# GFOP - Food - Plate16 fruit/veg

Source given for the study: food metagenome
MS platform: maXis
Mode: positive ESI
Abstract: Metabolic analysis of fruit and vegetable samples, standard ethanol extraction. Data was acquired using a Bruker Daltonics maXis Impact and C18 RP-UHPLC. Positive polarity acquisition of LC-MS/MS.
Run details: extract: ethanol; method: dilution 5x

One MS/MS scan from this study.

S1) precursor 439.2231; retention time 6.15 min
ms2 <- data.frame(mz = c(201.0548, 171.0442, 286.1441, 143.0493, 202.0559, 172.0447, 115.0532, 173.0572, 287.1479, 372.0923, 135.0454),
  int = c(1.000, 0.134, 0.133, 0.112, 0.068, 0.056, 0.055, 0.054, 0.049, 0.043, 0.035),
  label = c("C12H9O3+", "C11H7O2+", "C17H20NO3+", "C10H7O+", NA, NA, "C9H7+", NA, NA, NA, NA))
Result: Best ion formula, uncertain: C25H31N2O5+. Confidence 0.76.
